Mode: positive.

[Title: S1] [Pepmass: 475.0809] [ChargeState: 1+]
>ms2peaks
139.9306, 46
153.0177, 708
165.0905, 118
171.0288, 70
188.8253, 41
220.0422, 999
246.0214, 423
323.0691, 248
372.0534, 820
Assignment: Small ions: 165.0905 C10H13O2+. Candidate ion formulas, none certain: C15H20N2NaO14+ (score 0.10, explains 92%). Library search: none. Observed at 11.1 min.

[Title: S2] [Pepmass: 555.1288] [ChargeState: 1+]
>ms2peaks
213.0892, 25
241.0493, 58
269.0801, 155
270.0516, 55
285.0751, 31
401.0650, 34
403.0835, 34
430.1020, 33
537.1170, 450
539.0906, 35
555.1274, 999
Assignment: Ion formula probably C31H23O10+. A better scan would help confirm this. Estimated probability 0.71. Observed at 10.2 min.
Peaks:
- 213.0892 C14H13O2+
- 241.0493 C14H9O4+
- 269.0801 C16H13O4+
- 270.0516 C15H10O5+•
- 285.0751 C16H13O5+
- 537.1170 C31H21O9+
- 555.1274 C31H23O10+ (precursor)

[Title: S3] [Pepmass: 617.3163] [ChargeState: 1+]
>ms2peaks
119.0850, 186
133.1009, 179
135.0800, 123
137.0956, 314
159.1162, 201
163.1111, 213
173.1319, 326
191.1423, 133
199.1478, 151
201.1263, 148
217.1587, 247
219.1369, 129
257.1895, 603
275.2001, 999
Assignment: C30H49O13+; most likely C30H48O13 as [M+H]+. No structure assigned. Estimated probability 0.87. Observed at 10.2 min.
Chance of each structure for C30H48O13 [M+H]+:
- CC(C=CC1(O)C(C)=CC(=O)CC1(C)C)=CCCC(C)OC1OC(CO)C(OC2OC(CO)C(O)C(O)C2O)C(O)C1O (0.14)
- something else (0.86)
Peaks:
- 119.0850 C9H11+
- 133.1009 C10H13+
- 135.0800 C9H11O+
- 137.0956 C9H13O+
- 159.1162 C12H15+
- 163.1111 C11H15O+
- 173.1319 C13H17+
- 191.1423 C13H19O+
- 199.1478 C15H19+
- 201.1263 C14H17O+
- 217.1587 C15H21O+
- 219.1369 C14H19O2+
- 257.1895 C18H25O+
- 275.2001 C18H27O2+

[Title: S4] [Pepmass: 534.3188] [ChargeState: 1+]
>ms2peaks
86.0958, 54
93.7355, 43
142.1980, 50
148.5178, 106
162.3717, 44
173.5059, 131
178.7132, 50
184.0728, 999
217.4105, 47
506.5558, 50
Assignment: Likely the lipid PC 18:2 (C26H48NO8P, [M+H]+). Estimated probability 0.81. Observed at 11.9 min.
Peaks:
- 86.0958 C5H12N+
- 184.0728 C5H15NO4P+

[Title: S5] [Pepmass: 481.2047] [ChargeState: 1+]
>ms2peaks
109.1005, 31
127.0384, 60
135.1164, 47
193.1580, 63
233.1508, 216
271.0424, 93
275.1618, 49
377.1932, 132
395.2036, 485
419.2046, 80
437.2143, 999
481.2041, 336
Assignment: C22H34NaO10+; most likely C22H34O10 as [M+Na]+. No structure assigned. Observed at 10.3 min.

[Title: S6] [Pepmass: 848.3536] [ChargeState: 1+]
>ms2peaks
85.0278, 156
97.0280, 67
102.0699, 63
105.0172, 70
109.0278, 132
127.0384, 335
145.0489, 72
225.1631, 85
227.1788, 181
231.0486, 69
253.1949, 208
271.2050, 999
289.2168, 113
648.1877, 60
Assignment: C38H58NO20+; most likely C38H54O20 as [M+NH4]+. No structure assigned. Estimated probability 0.77. Observed at 11.6 min.
Peaks:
- 85.0278 C4H5O2+
- 97.0280 C5H5O2+
- 105.0172 C3H5O4+
- 109.0278 C6H5O2+
- 127.0384 C6H7O3+
- 145.0489 C6H9O4+
- 225.1631 C17H21+
- 227.1788 C17H23+
- 231.0486 C9H11O7+
- 253.1949 C19H25+
- 271.2050 C19H27O+

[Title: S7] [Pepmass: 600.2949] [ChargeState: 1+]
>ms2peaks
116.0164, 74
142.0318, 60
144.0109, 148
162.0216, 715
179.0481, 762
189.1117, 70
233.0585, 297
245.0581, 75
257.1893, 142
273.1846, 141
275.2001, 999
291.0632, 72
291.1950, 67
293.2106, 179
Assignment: C28H46N3O9S+; most likely C28H45N3O9S as [M+H]+. No structure assigned. Likely class: Carboxylic acids and derivatives. Estimated probability 0.77. Observed at 11.1 min.
Peaks:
- 116.0164 C4H6NOS+
- 142.0318 C6H8NOS+
- 144.0109 C5H6NO2S+
- 162.0216 C5H8NO3S+
- 189.1117 C9H17O4+
- 257.1893 C18H25O+
- 273.1846 C18H25O2+
- 275.2001 C18H27O2+
- 291.1950 C18H27O3+
- 293.2106 C18H29O3+

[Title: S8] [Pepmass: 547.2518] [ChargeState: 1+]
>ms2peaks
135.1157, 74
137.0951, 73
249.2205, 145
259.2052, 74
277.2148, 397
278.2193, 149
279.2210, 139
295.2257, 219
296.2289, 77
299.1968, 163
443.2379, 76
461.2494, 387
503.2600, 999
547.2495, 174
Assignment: Ion formula probably C27H40NaO10+. Estimated probability 0.50. Observed at 11.9 min.
Peaks:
- 135.1157 C10H15+
- 137.0951 C9H13O+
- 249.2205 C17H29O+
- 259.2052 C18H27O+
- 277.2148 C18H29O2+
- 295.2257 C18H31O3+
- 299.1968 C18H28NaO2+
- 443.2379 C24H36NaO6+
- 461.2494 C24H38NaO7+
- 503.2600 C26H40NaO8+
- 547.2495 C27H40NaO10+ (precursor)

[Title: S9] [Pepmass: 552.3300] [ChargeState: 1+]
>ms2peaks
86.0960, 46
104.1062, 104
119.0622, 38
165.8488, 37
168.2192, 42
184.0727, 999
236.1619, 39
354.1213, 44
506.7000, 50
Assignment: A weak lead: LPC 18:2;O2, C26H50NO9P, [M+H]+. Estimated probability 0.87. Observed at 11.5 min.
Peaks:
- 86.0960 C5H12N+
- 104.1062 C5H14NO+
- 184.0727 C5H15NO4P+

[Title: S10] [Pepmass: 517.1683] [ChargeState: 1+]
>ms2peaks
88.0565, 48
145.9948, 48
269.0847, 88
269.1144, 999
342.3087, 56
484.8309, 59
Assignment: Ion formula probably C24H30NaO11+. A better scan would help confirm this. Estimated probability 0.72. Observed at 11.3 min.
Peaks:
- 269.0847 C9H17O9+
- 269.1144 C15H18NaO3+

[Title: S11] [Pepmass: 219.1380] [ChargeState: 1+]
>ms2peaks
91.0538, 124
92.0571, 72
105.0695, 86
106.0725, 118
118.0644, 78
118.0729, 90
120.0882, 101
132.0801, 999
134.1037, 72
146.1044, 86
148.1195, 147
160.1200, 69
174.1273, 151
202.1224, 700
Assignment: Composition C14H19O2+; not identified further. A better scan would help confirm this. Some main peaks are unassigned, so the spectrum may be mixed. Observed at 11.7 min.

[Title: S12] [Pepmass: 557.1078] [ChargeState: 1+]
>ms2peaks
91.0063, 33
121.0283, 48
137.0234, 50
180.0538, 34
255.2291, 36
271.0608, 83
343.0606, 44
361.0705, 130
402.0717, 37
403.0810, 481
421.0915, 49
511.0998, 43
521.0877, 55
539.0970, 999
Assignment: C30H21O11+; most likely C30H20O11 as [M+H]+. No structure assigned. Observed at 10.9 min.

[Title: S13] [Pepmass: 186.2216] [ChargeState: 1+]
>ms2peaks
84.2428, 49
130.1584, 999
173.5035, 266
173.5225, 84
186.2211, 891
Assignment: Composition C12H28N+; not identified further. Likely class: Organonitrogen compounds. A better scan would help confirm this. Estimated probability 0.98. Observed at 10.6 min.
Peaks:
- 130.1584 C8H20N+
- 186.2211 C12H28N+ (precursor)

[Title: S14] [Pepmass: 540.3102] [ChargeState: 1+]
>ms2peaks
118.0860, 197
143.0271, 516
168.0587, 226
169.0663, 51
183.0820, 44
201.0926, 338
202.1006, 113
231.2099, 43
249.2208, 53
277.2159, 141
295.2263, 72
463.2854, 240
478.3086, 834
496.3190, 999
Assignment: Neutral losses: CO2 to 496.3190. Small ions: 118.0860 C5H12NO2+. Candidate ion formulas, none certain: C27H46N3O6S+ (score 0.10, explains 84%). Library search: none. Observed at 11.5 min.

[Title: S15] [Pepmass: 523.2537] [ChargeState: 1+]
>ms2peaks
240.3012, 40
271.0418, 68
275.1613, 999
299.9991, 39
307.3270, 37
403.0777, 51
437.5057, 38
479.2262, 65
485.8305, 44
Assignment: Ion formula probably C27H39O10+. This ion alone may not settle the call. Some main peaks are unassigned, so the spectrum may be mixed. Observed at 10.9 min.

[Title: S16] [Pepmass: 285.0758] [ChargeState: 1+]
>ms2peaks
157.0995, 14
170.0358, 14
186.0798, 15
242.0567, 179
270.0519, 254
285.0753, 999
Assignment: C16H13O5+; most likely C16H12O5 as [M+H]+. No structure assigned. Estimated probability 0.82. Observed at 11.0 min.
Chance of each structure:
- Acacetin, COc1ccc(-c2cc(=O)c3c(O)cc(O)cc3o2)cc1 as [M+H]+ (0.17)
- 2-(3-hydroxy-4-methoxyphenyl)chromenylium-5,7-diol, COc1ccc(-c2ccc3c(O)cc(O)cc3[o+]2)cc1O as [M]+ (0.09)
- something else (0.74)
Peaks:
- 242.0567 C14H10O4+•
- 270.0519 C15H10O5+•
- 285.0753 C16H13O5+ (precursor)

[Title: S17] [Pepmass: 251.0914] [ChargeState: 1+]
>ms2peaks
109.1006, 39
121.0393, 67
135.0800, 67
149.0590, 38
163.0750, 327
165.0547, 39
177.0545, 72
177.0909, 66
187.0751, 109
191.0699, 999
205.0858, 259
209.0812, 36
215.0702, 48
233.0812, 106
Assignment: C13H15O5+; most likely C13H14O5 as [M+H]+. No structure assigned. Estimated probability 0.85. Observed at 10.7 min.
Peaks:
- 135.0800 C9H11O+
- 163.0750 C10H11O2+
- 177.0545 C10H9O3+
- 177.0909 C11H13O2+
- 187.0751 C12H11O2+
- 191.0699 C11H11O3+
- 205.0858 C12H13O3+
- 215.0702 C13H11O3+

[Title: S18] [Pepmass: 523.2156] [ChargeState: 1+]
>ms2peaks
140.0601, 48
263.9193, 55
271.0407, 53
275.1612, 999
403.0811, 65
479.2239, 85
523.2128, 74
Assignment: Ion formula probably C24H36NaO11+. Estimated probability 0.71. Observed at 10.9 min.
Peaks:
- 271.0407 C9H12NaO8+
- 275.1612 C15H24NaO3+
- 479.2239 C23H36NaO9+
- 523.2128 C24H36NaO11+ (precursor)

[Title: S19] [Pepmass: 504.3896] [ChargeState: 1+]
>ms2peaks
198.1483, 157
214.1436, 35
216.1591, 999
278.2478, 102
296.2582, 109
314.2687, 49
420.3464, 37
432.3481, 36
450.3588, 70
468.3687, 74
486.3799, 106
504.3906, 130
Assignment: Ion formula probably C27H54NO7+. Estimated probability 0.78. Observed at 10.5 min.
Peaks:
- 198.1483 C11H20NO2+
- 216.1591 C11H22NO3+
- 504.3906 C27H54NO7+ (precursor)

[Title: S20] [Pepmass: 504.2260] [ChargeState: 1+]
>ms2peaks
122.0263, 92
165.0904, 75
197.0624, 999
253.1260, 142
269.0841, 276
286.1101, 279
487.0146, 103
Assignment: Ion formula probably C23H38NO9S+. Estimated probability 0.50. Observed at 11.2 min.
Peaks:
- 122.0263 C3H8NO2S+
- 165.0904 C10H13O2+
- 197.0624 C10H13O2S+
- 286.1101 C13H20NO4S+

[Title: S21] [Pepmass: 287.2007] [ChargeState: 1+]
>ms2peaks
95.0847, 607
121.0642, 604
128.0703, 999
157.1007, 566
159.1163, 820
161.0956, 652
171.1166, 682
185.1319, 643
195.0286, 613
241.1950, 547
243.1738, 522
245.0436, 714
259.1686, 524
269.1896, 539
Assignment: Composition C19H27O2+; not identified further. Estimated probability 1.00. Observed at 10.1 min.
Peaks:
- 95.0847 C7H11+
- 121.0642 C8H9O+
- 157.1007 C12H13+
- 159.1163 C12H15+
- 161.0956 C11H13O+
- 171.1166 C13H15+
- 185.1319 C14H17+
- 241.1950 C18H25+
- 243.1738 C17H23O+
- 259.1686 C17H23O2+
- 269.1896 C19H25O+

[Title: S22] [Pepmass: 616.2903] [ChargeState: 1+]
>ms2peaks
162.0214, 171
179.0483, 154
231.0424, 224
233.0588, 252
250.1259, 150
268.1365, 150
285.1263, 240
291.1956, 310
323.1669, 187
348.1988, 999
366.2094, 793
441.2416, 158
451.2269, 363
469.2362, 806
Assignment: Ion formula probably C28H46N3O10S+. Estimated probability 0.74. Observed at 11.9 min.
Peaks:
- 162.0214 C5H8NO3S+
- 250.1259 C14H20NOS+
- 323.1669 C18H27O3S+
- 441.2416 C18H37N2O10+
- 451.2269 C19H35N2O10+
- 469.2362 C26H35N3O3S+•

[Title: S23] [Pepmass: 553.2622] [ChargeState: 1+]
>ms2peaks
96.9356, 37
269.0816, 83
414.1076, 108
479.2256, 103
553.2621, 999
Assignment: Ion formula probably C26H42NaO11+. Observed at 10.9 min.

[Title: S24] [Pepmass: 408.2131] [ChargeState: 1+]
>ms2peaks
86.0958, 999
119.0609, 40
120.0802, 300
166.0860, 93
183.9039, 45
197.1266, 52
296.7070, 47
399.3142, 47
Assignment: [M+H]+ of C20H29N3O6; a weak lead is Glu-Leu-Phe, CC(C)CC(NC(=O)C(N)CCC(=O)O)C(=O)NC(Cc1ccccc1)C(=O)O or something close to it. Likely class: Polypeptides. Estimated probability 0.52. Observed at 10.4 min.
Chance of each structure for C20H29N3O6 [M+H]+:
- Glu-Leu-Phe, CC(C)CC(NC(=O)C(N)CCC(=O)O)C(=O)NC(Cc1ccccc1)C(=O)O (0.09)
- Glu-Ile-Phe, CCC(C)C(NC(=O)C(N)CCC(=O)O)C(=O)NC(Cc1ccccc1)C(=O)O (0.07)
- something else (0.84)
Peaks:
- 86.0958 C5H12N+
- 120.0802 C8H10N+
- 166.0860 C9H12NO2+
- 197.1266 C10H17N2O2+

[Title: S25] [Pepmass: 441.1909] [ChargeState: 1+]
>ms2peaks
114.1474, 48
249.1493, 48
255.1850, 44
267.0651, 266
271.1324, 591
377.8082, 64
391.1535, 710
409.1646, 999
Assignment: C25H29O7+; most likely C25H28O7 as [M+H]+. No structure assigned. Observed at 10.7 min.

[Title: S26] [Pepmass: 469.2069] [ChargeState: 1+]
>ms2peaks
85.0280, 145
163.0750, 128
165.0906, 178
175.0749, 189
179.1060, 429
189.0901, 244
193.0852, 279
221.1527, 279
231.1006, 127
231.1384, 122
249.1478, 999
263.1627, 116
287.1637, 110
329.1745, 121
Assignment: Small ions: 165.0906 C10H13O2+, 85.0280 C4H5O2+. No formula scored well. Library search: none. Observed at 11.3 min.

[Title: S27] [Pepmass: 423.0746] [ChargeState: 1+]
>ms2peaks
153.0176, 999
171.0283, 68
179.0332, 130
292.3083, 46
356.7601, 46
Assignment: Candidate ion formulas, none certain: C19H19O9S+ (score 0.84, explains 79%). Under C19H19O9S+: assigned ions: 179.0332 C9H7O4+, 171.0283 C7H7O5+, 153.0176 C7H5O4+. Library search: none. Observed at 10.9 min.

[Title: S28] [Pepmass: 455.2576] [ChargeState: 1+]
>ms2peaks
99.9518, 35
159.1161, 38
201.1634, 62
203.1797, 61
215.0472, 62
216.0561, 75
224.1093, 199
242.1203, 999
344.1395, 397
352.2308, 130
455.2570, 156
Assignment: Candidate ion formulas, none certain: C23H39N2O5S+ (score 0.40, explains 79%). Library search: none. Observed at 11.8 min.

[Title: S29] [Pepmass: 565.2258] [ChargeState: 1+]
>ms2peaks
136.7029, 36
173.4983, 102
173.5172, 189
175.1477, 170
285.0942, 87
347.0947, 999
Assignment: C26H38NaO12+; most likely C26H38O12 as [M+Na]+. No structure assigned. Estimated probability 0.82. Observed at 11.5 min.
Peaks:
- 175.1477 C13H19+
- 285.0942 C11H18NaO7+
- 347.0947 C14H19O10+

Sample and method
Sample origin: Sorghum bicolor
Instrument: Orbitrap Fusion
Preparation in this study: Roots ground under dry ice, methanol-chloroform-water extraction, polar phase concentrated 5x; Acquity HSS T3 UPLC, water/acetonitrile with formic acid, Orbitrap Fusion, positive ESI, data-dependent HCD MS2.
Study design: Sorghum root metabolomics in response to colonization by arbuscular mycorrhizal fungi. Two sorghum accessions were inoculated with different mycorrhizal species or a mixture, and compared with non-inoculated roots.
Strain: accession PI29
Material: root
Method: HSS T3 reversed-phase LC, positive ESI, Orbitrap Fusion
Dataset: Sorghum Root Metabolomics
Repository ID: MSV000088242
